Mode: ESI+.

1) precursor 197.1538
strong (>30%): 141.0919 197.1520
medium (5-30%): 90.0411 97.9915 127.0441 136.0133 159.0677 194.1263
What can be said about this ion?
The ion is C12H21O2+. This scan alone may not settle the call. RT 46 s.

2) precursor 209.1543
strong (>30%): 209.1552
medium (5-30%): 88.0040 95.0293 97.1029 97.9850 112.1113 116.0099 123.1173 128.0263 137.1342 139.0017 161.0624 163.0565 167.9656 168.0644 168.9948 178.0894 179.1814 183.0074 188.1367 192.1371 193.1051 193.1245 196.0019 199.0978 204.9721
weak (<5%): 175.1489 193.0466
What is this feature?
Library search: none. Formula: undetermined. Fragments with one fitting formula: 137.1342 C10H17+, 123.1173 C9H15+, 97.1029 C7H13+. RT 46 s.

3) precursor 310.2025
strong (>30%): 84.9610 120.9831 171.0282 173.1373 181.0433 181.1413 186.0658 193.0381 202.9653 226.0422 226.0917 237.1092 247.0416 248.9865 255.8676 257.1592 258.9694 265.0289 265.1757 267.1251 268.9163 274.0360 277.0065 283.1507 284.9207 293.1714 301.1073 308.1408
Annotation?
Ion formula probably C17H28NO4+. This scan alone may not settle the call. Some main peaks are unassigned, so the spectrum may be mixed. RT 47 s.

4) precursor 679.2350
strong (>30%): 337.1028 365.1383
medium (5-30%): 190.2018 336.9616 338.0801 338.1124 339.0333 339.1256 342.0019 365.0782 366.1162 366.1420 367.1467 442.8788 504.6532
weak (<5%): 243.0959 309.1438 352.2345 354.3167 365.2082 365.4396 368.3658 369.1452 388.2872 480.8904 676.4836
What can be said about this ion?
Ion formula probably C35H35N8O5S+. This scan alone may not settle the call. RT 227 s.
Possible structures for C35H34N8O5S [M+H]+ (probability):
  [C-]#[N+]C(=Cc1cc2c(s1)-c1ccc(N(C)CCOC(=O)NCc3ccc(COc4nc(N)nc5nc[nH]c45)cc3)cc1C2(C)C)C(=O)OC: 13%
  COC(=O)C(C#N)=Cc1cc2c(s1)-c1ccc(N(C)CCOC(=O)NCc3ccc(COc4nc(N)nc5nc[nH]c45)cc3)cc1C2(C)C: 7%
  other: 80%

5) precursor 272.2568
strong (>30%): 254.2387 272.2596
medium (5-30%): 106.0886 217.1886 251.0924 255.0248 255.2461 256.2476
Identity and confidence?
The ion is C16H34NO2+. This scan alone may not settle the call. Some main peaks are unassigned, so the spectrum may be mixed. RT 290 s.

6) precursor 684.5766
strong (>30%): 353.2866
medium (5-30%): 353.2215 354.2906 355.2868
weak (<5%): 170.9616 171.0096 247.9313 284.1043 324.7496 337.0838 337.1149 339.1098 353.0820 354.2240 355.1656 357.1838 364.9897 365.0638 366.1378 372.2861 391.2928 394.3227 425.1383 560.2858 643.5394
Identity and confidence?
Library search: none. Ranked ion formulas (unconfirmed): C40H78NO7+ (score 0.58, explains 78%). The first would be C40H77NO7 as [M+H]+. Under C40H78NO7+: assigned ions: 355.2868 C21H39O4+, 353.2866 C25H37O+. RT 454 s.

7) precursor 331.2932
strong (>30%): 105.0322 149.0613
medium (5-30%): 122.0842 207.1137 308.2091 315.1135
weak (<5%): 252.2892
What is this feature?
Ion formula probably C21H40NaO+. This ion alone may not settle the call. Some main peaks are unassigned, so the spectrum may be mixed. RT 481 s.

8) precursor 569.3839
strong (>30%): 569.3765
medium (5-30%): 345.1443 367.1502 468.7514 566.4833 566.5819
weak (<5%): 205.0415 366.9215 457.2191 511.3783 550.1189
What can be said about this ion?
Ion formula probably C33H54NaO6+. This ion alone may not settle the call. RT 589 s.

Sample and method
Instrument: maXis
Run type: blank
Method: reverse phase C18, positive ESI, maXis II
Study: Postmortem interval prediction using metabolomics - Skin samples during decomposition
